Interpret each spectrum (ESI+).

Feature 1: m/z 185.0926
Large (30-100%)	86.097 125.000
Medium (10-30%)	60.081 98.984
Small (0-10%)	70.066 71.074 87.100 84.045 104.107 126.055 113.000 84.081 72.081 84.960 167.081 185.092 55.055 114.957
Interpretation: Ion formula probably C8H13N2O3+. RT 0.5 min.
Assigned peaks: 60.081 C3H10N+; 70.066 C4H8N+; 86.097 C5H12N+ (C3HNO3 lost); 185.092 precursor

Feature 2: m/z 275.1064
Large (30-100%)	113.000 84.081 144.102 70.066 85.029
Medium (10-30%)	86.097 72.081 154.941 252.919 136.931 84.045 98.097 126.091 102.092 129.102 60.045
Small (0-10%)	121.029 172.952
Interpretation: Small ions: 102.092 C5H12NO+, 98.097 C6H12N+, 86.097 C5H12N+, 85.029 C4H5O2+, 84.081 C5H10N+, 84.045 C4H6NO+, 72.081 C4H10N+, 70.066 C4H8N+, 60.045 C2H6NO+. Often a marker: 86.097 (leucine or isoleucine immonium), 84.081 (lysine or pipecolate immonium), 70.066 (proline immonium); isomers are possible. RT 0.7 min.

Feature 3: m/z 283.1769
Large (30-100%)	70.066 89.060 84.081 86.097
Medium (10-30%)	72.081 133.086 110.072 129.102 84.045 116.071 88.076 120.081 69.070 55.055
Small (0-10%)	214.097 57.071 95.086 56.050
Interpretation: Candidate ion formulas, none certain: C13H23N4O3+, score 0.67. Top candidate: [M+H]+ of C13H22N4O3. Under C13H23N4O3+: fragments: 129.102 C6H13N2O+, 120.081 C8H10N+, 116.071 C5H10NO2+, 110.072 C5H8N3+, 95.086 C7H11+, 88.076 C4H10NO+, 86.097 C5H12N+, 84.081 C5H10N+, 84.045 C4H6NO+, 72.081 C4H10N+, 70.066 C4H8N+, 69.070 C5H9+, 57.071 C4H9+, 56.050 C3H6N+, 55.055 C4H7+. RT 2.2 min.

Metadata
Organism or sample type: Mus musculus
Mass spectrometer: Q Exactive Plus
Study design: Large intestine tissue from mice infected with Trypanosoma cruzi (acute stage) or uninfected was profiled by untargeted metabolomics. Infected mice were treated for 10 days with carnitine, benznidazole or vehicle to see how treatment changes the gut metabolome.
Time: 10 days of treatment
Material: large intestine tissue
Intestine segment position: C
Health: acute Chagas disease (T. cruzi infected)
Treatment: benznidazole
Study: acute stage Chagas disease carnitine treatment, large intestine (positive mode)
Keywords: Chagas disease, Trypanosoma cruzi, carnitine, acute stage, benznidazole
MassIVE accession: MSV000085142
